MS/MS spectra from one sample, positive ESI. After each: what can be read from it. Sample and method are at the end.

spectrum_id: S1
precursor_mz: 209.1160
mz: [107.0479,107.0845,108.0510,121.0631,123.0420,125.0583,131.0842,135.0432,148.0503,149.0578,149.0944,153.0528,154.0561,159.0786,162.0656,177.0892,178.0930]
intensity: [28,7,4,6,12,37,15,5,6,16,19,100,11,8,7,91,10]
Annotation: Likely formula C12H16O3 ([M+H]+, ion C12H17O3+). Some main peaks are unassigned, so the spectrum may be mixed. Retention time: 310 s.

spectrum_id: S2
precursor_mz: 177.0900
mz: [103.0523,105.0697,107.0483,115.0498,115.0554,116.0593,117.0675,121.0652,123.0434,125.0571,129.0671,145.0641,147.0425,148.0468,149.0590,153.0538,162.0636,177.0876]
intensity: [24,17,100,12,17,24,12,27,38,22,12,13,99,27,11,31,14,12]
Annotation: Ion formula C11H13O2+; adduct and structure open. Possibly formed in the source. Some main peaks are unassigned, so the spectrum may be mixed. Retention time: 311 s.

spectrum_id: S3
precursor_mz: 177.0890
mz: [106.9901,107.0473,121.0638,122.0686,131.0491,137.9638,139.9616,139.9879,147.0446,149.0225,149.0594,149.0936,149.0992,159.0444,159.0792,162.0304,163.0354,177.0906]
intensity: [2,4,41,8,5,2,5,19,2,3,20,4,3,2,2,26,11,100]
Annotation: Ion formula C11H13O2+; adduct and structure open. Possibly formed in the source. Retention time: 313 s.

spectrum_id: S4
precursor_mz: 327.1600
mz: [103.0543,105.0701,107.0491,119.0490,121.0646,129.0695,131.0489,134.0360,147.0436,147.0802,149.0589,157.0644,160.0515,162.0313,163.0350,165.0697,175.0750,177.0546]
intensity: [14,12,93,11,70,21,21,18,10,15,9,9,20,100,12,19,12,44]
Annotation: Best ion formula, uncertain: C20H23O4+. This scan alone may not settle the call. (p = 0.78). Retention time: 314 s.
Peak formulas, by exact mass: 177.0546: C10H9O3+; 175.0750: C11H11O2+; 165.0697: C13H9+; 162.0313: C9H6O3+•; 160.0515: C10H8O2+•; 157.0644: C11H9O+; 149.0589: C9H9O2+; 147.0802: C10H11O+; 147.0436: C9H7O2+; 134.0360: C8H6O2+•; 131.0489: C9H7O+; 129.0695: C10H9+; 119.0490: C8H7O+; 107.0491: C7H7O+; 105.0701: C8H9+; 103.0543: C8H7+

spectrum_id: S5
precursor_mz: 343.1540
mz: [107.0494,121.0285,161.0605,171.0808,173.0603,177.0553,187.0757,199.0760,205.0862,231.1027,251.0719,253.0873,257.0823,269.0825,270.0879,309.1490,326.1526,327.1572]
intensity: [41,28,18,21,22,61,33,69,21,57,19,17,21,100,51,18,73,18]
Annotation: Best ion formula, uncertain: C20H23O5+. (p = 0.86). Retention time: 314 s.
Peak formulas, by exact mass: 270.0879: C16H14O4+•; 205.0862: C12H13O3+; 199.0760: C13H11O2+; 187.0757: C12H11O2+; 177.0553: C10H9O3+; 173.0603: C11H9O2+; 171.0808: C12H11O+; 161.0605: C10H9O2+; 121.0285: C7H5O2+; 107.0494: C7H7O+

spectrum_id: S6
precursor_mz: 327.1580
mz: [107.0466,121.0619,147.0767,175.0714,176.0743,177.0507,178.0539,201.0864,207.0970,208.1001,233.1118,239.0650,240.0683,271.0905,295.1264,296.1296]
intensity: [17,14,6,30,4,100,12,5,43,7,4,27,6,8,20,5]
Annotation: Best ion formula, uncertain: C20H23O4+. This scan alone may not settle the call. Some main peaks are unassigned, so the spectrum may be mixed. Retention time: 316 s.

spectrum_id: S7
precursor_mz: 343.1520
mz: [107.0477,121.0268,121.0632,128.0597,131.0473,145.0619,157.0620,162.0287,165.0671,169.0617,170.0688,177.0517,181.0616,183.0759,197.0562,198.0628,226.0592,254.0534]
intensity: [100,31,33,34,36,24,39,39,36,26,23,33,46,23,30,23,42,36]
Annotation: Best ion formula, uncertain: C20H23O5+. This scan alone may not settle the call. Some main peaks are unassigned, so the spectrum may be mixed. Retention time: 316 s.

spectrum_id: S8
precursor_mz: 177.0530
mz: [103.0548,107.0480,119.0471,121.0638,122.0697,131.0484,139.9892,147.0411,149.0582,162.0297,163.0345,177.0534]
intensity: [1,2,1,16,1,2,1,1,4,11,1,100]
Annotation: Likely formula C10H8O3 ([M+H]+, ion C10H9O3+). (p = 0.81). Retention time: 316 s.
Possible structures for C10H8O3 [M+H]+ (probability): herniarin, COc1ccc2ccc(=O)oc2c1 (11%); 8-methoxycoumarin, COc1cccc2ccc(=O)oc12 (4%); none of these (85%)
Peak formulas, by exact mass: 177.0534: precursor; 131.0484: C9H7O+; 103.0548: C8H7+

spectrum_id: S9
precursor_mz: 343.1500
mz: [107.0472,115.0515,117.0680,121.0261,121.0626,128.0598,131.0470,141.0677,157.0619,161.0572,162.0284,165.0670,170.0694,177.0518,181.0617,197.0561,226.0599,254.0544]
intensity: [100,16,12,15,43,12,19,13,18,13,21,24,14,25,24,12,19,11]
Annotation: Best ion formula, uncertain: C18H24NaO5+. (p = 0.57). Retention time: 317 s.
Possible structures for C18H24O5 [M+Na]+ (probability): Oudemansin X, COC=C(C(=O)OC)C(C)C(C=Cc1ccc(OC)cc1)OC (29%); none of these (71%)
Peak formulas, by exact mass: 226.0599: C12H11NaO3+•; 181.0617: C11H10NaO+; 177.0518: C8H10NaO3+; 170.0694: C10H11NaO+•; 162.0284: C7H7NaO3+•; 161.0572: C8H10NaO2+; 157.0619: C9H10NaO+; 131.0470: C7H8NaO+; 121.0261: C5H6NaO2+; 107.0472: C5H8NaO+

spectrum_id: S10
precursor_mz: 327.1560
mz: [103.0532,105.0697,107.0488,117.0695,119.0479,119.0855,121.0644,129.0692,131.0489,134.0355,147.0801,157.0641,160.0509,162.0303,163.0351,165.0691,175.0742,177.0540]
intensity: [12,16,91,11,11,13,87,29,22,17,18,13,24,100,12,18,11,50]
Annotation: Best ion formula, uncertain: C20H23O4+. This scan alone may not settle the call. (p = 0.65). Retention time: 318 s.
Peak formulas, by exact mass: 177.0540: C10H9O3+; 165.0691: C13H9+; 162.0303: C9H6O3+•; 160.0509: C10H8O2+•; 157.0641: C11H9O+; 147.0801: C10H11O+; 134.0355: C8H6O2+•; 131.0489: C9H7O+; 129.0692: C10H9+; 119.0855: C9H11+; 117.0695: C9H9+; 107.0488: C7H7O+; 105.0697: C8H9+

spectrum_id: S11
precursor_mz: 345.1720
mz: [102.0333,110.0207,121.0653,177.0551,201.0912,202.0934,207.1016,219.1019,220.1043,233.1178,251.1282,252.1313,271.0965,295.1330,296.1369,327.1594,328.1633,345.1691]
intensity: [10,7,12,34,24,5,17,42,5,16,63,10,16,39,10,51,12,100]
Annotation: Best ion formula, uncertain: C20H25O5+. (p = 0.78). Retention time: 320 s.
Peak formulas, by exact mass: 345.1691: precursor; 327.1594: C20H23O4+; 295.1330: C19H19O3+; 271.0965: C16H15O4+; 251.1282: C14H19O4+; 233.1178: C14H17O3+; 219.1019: C13H15O3+; 207.1016: C12H15O3+; 201.0912: C13H13O2+; 177.0551: C10H9O3+

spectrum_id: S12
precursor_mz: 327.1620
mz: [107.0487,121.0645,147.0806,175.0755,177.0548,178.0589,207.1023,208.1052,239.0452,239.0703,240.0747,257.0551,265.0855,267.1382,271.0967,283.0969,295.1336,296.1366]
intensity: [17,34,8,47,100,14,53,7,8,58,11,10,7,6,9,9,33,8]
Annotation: Probably not a sample metabolite as such: calcium adduct ion, CaC17H28O2Na+. (p = 0.54). Retention time: 320 s.

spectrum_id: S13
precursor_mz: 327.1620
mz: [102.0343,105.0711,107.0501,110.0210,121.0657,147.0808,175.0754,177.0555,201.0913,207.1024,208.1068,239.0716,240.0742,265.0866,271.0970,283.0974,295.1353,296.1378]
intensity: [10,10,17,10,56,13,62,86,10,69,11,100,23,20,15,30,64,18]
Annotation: Probably not a sample metabolite as such: calcium adduct ion, CaC17H28O2Na+. (p = 0.54). Retention time: 321 s.

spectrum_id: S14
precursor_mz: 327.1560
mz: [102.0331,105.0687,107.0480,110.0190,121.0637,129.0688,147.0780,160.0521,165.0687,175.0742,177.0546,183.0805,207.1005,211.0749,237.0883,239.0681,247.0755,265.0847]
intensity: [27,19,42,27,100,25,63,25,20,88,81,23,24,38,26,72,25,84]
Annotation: Best ion formula, uncertain: C20H23O4+. This scan alone may not settle the call. Retention time: 322 s.

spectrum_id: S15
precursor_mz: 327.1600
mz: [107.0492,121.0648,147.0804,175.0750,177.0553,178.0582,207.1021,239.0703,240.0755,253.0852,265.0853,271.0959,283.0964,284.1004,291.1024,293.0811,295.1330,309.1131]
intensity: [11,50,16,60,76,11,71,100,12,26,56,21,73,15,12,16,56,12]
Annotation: Best ion formula, uncertain: C20H23O4+. (p = 0.87). Retention time: 323 s.
Peak formulas, by exact mass: 295.1330: C19H19O3+; 283.0964: C17H15O4+; 271.0959: C16H15O4+; 265.0853: C17H13O3+; 253.0852: C16H13O3+; 239.0703: C15H11O3+; 207.1021: C12H15O3+; 177.0553: C10H9O3+; 175.0750: C11H11O2+; 147.0804: C10H11O+; 107.0492: C7H7O+

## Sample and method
Study organism: Fungus from Brazilian amazon
Mass spectrometer: Xevo G2-S QTof
Sample metadata: method: Xevo G2-S QTof; setting: Brazilian Amazon
Study: Metabolomic of Fungus from Brazilian amazon
Tags: Brazilian amazon
Repository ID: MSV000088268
